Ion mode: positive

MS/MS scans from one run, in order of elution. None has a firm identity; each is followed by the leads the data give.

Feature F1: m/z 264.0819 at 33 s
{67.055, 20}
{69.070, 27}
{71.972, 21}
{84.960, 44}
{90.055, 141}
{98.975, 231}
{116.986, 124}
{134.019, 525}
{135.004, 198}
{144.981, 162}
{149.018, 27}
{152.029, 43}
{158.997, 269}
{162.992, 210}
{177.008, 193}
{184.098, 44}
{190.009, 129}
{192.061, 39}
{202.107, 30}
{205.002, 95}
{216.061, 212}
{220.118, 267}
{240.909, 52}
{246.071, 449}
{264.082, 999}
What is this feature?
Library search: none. Formula: undetermined. Losses from the precursor: H2O to 246.071. Low-mass fragments fit 90.055 C3H8NO2+, 69.070 C5H9+.

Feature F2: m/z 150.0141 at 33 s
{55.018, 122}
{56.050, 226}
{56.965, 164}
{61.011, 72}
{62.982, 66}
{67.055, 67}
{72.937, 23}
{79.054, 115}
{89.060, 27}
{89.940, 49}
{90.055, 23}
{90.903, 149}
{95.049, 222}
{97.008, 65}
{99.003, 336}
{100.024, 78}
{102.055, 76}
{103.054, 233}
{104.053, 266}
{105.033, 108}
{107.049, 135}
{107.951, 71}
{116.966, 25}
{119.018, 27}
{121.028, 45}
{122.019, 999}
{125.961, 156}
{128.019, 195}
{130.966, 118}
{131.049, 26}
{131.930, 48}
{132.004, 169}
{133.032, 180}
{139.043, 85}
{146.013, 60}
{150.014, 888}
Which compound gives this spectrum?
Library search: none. Formula: undetermined. Losses from the precursor: H2O to 132.004, CO to 122.019.

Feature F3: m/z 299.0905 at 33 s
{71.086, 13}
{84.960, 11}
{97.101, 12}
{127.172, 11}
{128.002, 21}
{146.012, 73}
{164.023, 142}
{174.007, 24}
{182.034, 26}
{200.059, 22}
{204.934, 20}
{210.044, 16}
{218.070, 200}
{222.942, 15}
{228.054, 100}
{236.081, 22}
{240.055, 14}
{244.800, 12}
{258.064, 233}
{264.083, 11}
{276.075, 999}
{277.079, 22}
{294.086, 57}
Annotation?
Reads as metal adduct ion.

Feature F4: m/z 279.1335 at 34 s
{62.982, 19}
{70.065, 27}
{80.948, 95}
{84.044, 80} [C4H6NO+]
{84.960, 38}
{86.060, 105} [C4H8NO+]
{90.977, 18}
{91.055, 18}
{95.085, 25}
{102.055, 19}
{104.053, 75}
{104.107, 75} [C5H14NO+]
{108.045, 77} [C6H6NO+]
{116.071, 340} [C5H10NO2+]
{120.081, 869} [C8H10N+]
{121.084, 26}
{124.087, 146}
{125.917, 16}
{130.050, 21}
{132.066, 999} [C5H10NO3+]
{133.032, 74}
{136.076, 287} [C8H10NO+]
{140.874, 18}
{149.018, 139}
{150.059, 92}
{156.012, 99}
{200.918, 23}
{204.043, 237}
{219.056, 24}
{221.019, 122}
{233.070, 23}
{251.078, 17}
{256.882, 18}
{256.908, 24}
{262.074, 21}
{279.133, 161} [C14H19N2O4+ precursor]
Which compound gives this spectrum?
[M+H]+ of C14H18N2O4; a weak lead is NC(Cc1ccccc1)C(=O)N1CC(O)CC1C(=O)O or something close to it. Likely class: Carboxylic acids and derivatives.
Chance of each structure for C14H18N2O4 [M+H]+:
- NC(Cc1ccccc1)C(=O)N1CC(O)CC1C(=O)O (0.60)
- none of these (0.40)

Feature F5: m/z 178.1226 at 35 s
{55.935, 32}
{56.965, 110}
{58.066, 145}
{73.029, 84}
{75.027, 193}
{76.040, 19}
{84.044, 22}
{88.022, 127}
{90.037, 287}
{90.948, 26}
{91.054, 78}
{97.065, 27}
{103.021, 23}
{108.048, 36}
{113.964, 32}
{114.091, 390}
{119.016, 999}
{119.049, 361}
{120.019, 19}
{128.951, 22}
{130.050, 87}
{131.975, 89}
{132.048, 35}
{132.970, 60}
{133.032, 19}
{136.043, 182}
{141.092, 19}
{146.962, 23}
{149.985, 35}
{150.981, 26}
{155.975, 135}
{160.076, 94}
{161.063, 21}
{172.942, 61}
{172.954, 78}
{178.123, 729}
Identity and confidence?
Best ion formula, uncertain: C11H16NO+. Much of the strong signal is not assigned to this ion.

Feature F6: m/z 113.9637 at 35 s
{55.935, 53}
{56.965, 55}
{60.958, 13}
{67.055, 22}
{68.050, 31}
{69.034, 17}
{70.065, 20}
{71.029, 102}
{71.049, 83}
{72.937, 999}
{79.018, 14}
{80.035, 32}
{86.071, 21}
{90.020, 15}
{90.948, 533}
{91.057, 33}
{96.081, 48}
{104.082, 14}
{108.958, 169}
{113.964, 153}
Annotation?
Reads as iron adduct ion (FeC2H4NO+).

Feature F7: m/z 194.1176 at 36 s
{58.066, 159} [C3H8N+]
{59.073, 6}
{89.060, 67}
{107.049, 30} [C7H7O+ loss of C4H9NO]
{133.086, 17}
{135.044, 534} [C8H7O2+ loss of C3H9N]
{136.047, 18}
{142.978, 13}
{149.060, 6}
{170.973, 26}
{194.118, 999} [C11H16NO2+ precursor]
Best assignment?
Tentatively (4-carboxyphenyl)methyl-trimethylazanium, C[N+](C)(C)Cc1ccc(C(=O)O)cc1 (C11H16NO2, [M]+).
Chance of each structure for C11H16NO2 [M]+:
- (4-carboxyphenyl)methyl-trimethylazanium, C[N+](C)(C)Cc1ccc(C(=O)O)cc1 (0.57)
- (3-carboxyphenyl)methyl-trimethylazanium, C[N+](C)(C)Cc1cccc(C(=O)O)c1 (0.06)
- none of these (0.37)

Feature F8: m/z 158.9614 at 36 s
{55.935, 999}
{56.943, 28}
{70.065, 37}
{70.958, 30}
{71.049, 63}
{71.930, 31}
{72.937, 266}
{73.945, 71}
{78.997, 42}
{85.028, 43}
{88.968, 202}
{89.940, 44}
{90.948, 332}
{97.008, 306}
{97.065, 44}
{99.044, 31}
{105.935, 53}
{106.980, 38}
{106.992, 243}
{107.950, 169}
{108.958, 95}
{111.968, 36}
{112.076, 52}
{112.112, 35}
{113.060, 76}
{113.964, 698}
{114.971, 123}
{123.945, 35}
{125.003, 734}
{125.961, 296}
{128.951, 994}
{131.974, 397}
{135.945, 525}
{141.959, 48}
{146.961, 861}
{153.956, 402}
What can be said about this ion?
Reads as inorganic or metal-containing ion.

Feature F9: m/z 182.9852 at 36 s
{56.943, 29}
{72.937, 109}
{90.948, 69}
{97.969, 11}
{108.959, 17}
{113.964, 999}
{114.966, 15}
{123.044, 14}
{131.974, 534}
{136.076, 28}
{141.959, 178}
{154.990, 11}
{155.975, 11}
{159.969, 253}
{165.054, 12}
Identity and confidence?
Reads as inorganic or metal-containing ion.

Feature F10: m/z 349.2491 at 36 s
{106.050, 91} [C3H8NO3+]
{117.899, 56}
{154.948, 71}
{158.155, 63} [C9H20NO+]
{167.082, 67} [C8H11N2O2+]
{184.169, 543} [C11H22NO+]
{192.101, 543} [C11H14NO2+]
{209.128, 95} [C11H17N2O2+]
{211.079, 67}
{232.154, 96}
{239.250, 62}
{249.159, 101} [C14H21N2O2+]
{295.332, 58}
{349.249, 999} [C20H33N2O3+ precursor]
Best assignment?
Ion C20H33N2O3+, likely [M+H]+ of C20H32N2O3; structure open.
Chance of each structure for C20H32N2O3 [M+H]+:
- CC1(C)CC(O)CC(C)(C)N1CCNC(Cc1ccccc1)C(=O)O (in silico) (0.22)
- none of these (0.78)

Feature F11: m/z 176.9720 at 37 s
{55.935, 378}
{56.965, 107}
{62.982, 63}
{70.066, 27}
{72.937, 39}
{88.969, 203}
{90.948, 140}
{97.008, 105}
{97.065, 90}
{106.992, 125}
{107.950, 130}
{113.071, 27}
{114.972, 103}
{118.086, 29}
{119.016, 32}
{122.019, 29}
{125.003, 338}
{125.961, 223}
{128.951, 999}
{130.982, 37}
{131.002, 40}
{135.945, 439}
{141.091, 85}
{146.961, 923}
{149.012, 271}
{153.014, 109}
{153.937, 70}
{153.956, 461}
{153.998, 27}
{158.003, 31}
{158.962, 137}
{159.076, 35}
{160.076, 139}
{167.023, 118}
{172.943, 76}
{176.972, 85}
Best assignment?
Reads as inorganic or metal-containing ion.

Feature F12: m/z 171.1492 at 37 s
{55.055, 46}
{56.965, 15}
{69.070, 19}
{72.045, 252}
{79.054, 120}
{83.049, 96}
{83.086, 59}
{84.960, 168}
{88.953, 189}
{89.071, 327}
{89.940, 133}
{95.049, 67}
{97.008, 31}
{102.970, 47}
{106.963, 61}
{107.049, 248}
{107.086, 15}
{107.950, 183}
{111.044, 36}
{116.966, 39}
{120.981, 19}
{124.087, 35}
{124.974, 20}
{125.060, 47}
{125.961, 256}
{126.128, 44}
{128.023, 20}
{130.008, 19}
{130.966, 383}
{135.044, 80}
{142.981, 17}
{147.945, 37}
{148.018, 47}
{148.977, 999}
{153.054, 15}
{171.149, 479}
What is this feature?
Best ion formula, uncertain: C9H19N2O+. Much of the strong signal is not assigned to this ion.

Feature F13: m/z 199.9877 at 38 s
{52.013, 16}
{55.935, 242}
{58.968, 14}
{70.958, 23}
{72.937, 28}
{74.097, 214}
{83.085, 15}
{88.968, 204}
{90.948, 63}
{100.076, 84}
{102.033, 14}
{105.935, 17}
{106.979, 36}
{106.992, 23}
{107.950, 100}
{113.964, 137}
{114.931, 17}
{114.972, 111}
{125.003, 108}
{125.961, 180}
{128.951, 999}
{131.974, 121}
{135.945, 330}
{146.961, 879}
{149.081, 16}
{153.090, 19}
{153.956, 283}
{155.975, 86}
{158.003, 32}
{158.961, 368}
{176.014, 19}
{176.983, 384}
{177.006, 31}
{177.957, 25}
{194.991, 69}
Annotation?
Reads as inorganic or metal-containing ion.

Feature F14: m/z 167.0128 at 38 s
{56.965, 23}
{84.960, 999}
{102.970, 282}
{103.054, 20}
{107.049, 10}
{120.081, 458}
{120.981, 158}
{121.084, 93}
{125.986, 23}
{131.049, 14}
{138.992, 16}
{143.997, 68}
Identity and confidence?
Reads as calcium adduct ion (CaC5H7N2O2+).

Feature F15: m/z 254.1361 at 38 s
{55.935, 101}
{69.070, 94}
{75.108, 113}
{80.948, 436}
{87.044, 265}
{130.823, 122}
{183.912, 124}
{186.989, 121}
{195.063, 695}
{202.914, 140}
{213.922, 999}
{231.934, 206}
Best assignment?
Best ion formula, uncertain: C11H21NNaO4+.
